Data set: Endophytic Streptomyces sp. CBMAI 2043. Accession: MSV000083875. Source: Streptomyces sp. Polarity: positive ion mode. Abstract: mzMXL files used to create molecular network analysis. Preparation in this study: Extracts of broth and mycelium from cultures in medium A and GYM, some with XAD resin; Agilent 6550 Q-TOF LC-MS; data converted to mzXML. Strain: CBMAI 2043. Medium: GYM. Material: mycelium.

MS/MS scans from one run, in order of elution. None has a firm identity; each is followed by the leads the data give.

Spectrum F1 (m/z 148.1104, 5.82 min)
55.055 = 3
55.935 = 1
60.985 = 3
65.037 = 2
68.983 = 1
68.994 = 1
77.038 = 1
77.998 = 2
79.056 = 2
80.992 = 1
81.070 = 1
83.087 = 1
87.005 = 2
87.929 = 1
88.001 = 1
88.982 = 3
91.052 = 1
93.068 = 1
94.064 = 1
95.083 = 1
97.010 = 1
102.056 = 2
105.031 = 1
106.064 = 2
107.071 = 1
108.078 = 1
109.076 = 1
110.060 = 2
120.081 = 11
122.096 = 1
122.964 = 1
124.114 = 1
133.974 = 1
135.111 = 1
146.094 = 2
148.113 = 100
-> Likely formula C10H13N ([M+H]+, ion C10H14N+).

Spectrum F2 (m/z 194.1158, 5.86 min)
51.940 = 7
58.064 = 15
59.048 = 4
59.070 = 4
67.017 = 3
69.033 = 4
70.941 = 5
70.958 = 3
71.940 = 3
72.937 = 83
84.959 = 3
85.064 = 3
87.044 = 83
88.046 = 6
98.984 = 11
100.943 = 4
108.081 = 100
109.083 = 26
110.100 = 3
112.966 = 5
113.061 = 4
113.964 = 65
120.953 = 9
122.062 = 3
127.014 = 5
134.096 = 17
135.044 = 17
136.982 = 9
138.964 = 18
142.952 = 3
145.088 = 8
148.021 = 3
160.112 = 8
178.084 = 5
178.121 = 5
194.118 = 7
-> Likely formula C11H15NO2 ([M+H]+, ion C11H16NO2+). (p = 0.90).
Assigned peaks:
  58.064 C3H8N+
  69.033 C4H5O+
  87.044 C4H7O2+
  108.081 C7H10N+ (loss of C4H6O2)
  134.096 C9H12N+ (loss of C2H4O2)
  135.044 C8H7O2+ (loss of C3H9N)
  194.118 C11H16NO2+ precursor

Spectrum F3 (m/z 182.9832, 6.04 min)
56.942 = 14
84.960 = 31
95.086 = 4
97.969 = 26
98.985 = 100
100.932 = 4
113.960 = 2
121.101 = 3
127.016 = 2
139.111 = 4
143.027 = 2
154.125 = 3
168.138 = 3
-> Reads as inorganic or metal-containing ion. (p = 0.80)

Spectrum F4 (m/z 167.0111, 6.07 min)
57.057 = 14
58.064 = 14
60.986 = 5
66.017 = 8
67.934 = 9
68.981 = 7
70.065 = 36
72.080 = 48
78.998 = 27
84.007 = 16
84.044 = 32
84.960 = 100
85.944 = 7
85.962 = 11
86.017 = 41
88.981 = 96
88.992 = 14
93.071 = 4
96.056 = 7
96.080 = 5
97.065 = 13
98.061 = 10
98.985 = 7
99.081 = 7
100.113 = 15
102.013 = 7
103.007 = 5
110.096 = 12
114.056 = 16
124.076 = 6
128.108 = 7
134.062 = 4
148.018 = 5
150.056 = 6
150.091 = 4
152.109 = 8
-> Reads as inorganic or metal-containing ion. A better scan would help confirm this. (p = 0.78)

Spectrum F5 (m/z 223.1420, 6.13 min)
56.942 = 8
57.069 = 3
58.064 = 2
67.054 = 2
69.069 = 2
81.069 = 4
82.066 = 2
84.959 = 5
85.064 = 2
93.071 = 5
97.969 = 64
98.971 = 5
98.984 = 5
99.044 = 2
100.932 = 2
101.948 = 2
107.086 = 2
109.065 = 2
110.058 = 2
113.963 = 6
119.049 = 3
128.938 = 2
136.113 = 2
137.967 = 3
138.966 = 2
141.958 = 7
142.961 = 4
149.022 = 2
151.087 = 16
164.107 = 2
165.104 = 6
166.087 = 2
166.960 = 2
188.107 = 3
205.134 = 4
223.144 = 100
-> Tentative composition C12H19N2O2+.

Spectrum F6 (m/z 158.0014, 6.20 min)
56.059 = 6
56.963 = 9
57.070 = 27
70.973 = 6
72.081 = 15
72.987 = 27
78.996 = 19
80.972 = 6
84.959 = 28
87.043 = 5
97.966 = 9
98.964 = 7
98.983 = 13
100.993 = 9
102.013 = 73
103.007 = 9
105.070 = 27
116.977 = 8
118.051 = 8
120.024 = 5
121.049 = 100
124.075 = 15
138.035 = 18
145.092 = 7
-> No formula scored well. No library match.

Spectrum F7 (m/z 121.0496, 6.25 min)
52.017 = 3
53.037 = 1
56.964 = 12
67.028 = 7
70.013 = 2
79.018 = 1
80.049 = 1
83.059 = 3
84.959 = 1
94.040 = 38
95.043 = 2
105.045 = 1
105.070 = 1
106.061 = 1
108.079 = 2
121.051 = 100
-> Tentative composition C5H5N4+. This spectrum alone may not be enough to confirm it. (p = 0.83).
Ranked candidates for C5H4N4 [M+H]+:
  Purine, c1ncc2nc[nH]c2n1, p=0.51
  none of these, p=0.49
Assigned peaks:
  67.028 C3H3N2+ (loss of C2H2N2)
  94.040 C4H4N3+ (loss of HCN)
  121.051 C5H5N4+ precursor

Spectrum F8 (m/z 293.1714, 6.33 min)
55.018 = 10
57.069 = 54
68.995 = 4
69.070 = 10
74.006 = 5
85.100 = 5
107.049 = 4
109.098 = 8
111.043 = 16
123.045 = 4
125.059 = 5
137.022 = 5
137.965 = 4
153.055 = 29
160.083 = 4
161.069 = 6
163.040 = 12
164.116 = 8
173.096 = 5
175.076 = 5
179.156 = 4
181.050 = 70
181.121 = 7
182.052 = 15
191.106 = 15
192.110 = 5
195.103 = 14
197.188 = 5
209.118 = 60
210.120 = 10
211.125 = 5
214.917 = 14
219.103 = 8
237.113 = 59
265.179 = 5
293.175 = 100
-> Tentative composition C17H25O4+. A better scan would help confirm this. (p = 0.89).
Assigned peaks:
  55.018 C3H3O+
  57.069 C4H9+
  69.070 C5H9+
  107.049 C7H7O+
  111.043 C6H7O2+
  125.059 C7H9O2+
  153.055 C8H9O3+
  163.040 C9H7O3+
  173.096 C12H13O+
  175.076 C11H11O2+
  181.050 C9H9O4+
  191.106 C12H15O2+
  195.103 C11H15O3+ (loss of C6H10O)
  209.118 C12H17O3+ (loss of C5H8O)
  237.113 C13H17O4+ (loss of C4H8)
  265.179 C16H25O3+ (loss of CO)
  293.175 C17H25O4+ precursor

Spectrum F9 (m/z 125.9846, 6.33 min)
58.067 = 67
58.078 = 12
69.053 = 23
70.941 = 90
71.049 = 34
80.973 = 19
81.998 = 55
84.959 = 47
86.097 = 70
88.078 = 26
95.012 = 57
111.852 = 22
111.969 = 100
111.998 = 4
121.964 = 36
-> No formula scored well. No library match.

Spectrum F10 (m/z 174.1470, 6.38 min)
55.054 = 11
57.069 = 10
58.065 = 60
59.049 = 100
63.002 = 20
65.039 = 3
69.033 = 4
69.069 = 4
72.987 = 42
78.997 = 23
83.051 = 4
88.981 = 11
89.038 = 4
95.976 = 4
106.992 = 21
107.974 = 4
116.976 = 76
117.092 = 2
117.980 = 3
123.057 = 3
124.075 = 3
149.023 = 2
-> Likely formula C9H19NO2 ([M+H]+, ion C9H20NO2+). Some main peaks are unassigned, so the spectrum may be mixed.

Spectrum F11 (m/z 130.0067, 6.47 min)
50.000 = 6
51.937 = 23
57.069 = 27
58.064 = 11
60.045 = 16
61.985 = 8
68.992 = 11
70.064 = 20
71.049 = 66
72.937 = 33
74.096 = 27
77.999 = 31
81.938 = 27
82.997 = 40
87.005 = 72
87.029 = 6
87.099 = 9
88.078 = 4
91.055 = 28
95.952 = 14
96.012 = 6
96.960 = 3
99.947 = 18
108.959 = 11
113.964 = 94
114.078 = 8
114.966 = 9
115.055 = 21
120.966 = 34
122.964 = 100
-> Likely iron adduct ion: FeC4H10O+. (p = 0.97)

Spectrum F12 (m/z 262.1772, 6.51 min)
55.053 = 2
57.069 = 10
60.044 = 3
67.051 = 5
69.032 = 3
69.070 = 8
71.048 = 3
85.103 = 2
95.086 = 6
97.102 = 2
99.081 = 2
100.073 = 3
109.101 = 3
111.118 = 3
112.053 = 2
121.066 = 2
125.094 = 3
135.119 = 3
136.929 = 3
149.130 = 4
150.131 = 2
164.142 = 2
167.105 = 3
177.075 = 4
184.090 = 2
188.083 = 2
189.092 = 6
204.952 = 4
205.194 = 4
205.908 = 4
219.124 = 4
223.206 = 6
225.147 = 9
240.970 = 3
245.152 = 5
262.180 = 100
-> Tentative composition C16H24NO2+.

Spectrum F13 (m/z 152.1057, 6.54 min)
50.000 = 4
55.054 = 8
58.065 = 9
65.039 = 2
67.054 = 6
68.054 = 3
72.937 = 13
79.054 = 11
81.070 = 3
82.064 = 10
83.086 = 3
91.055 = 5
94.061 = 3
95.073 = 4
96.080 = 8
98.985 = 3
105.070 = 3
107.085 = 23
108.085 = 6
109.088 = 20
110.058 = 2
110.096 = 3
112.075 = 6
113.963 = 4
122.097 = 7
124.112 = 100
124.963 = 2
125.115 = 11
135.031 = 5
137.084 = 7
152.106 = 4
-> Likely formula C9H13NO ([M+H]+, ion C9H14NO+). (p = 0.84).
Assigned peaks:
  55.054 C4H7+ (loss of C5H7NO)
  58.065 C3H8N+ (loss of C6H6O)
  67.054 C5H7+ (loss of C4H7NO)
  79.054 C6H7+ (loss of C3H7NO)
  82.064 C5H8N+ (loss of C4H6O)
  91.055 C7H7+ (loss of C2H7NO)
  96.080 C6H10N+ (loss of C3H4O)
  107.085 C8H11+ (loss of CH3NO)
  112.075 C6H10NO+ (loss of C3H4)
  122.097 C8H12N+ (loss of CH2O)
  124.112 C8H14N+ (loss of CO)
  152.106 C9H14NO+ precursor

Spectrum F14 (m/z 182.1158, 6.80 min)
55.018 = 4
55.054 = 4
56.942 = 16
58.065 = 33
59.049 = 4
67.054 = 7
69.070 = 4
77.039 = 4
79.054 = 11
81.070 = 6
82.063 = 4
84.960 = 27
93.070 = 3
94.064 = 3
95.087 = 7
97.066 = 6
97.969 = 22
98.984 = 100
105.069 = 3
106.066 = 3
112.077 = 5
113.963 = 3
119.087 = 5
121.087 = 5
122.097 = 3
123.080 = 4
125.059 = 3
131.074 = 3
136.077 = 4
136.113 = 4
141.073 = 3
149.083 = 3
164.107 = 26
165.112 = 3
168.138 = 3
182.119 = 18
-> Likely formula C10H15NO2 ([M+H]+, ion C10H16NO2+). Some main peaks are unassigned, so the spectrum may be mixed.

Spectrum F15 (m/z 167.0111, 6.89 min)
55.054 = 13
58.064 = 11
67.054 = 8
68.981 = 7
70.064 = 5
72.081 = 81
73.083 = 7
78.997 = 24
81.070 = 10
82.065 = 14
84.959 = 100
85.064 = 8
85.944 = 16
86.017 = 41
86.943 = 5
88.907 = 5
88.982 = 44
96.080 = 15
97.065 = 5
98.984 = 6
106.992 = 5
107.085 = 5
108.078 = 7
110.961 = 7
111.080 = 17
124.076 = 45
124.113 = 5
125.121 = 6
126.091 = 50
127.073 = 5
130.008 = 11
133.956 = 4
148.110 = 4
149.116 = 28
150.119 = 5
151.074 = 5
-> Reads as inorganic or metal-containing ion. A better scan would help confirm this. (p = 0.78)

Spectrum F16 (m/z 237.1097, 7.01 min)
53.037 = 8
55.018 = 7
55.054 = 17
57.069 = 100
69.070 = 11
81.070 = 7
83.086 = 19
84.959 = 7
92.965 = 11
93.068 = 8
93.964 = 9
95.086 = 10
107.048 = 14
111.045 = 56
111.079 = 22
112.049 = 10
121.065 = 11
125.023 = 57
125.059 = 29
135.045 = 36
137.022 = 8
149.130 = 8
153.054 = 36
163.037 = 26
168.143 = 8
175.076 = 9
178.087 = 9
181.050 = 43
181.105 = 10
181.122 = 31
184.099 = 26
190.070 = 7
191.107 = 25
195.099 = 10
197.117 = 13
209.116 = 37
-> The ion is C13H17O4+. (p = 0.99).
Assigned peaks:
  55.018 C3H3O+
  55.054 C4H7+
  69.070 C5H9+
  81.070 C6H9+
  83.086 C6H11+
  95.086 C7H11+
  111.045 C6H7O2+
  121.065 C8H9O+
  125.023 C6H5O3+
  125.059 C7H9O2+
  135.045 C8H7O2+
  153.054 C8H9O3+ (loss of C5H8O)
  175.076 C11H11O2+ (loss of C2H6O2)
  181.050 C9H9O4+ (loss of C4H8)
  181.122 C11H17O2+ (loss of C2O2)
  191.107 C12H15O2+ (loss of CH2O2)
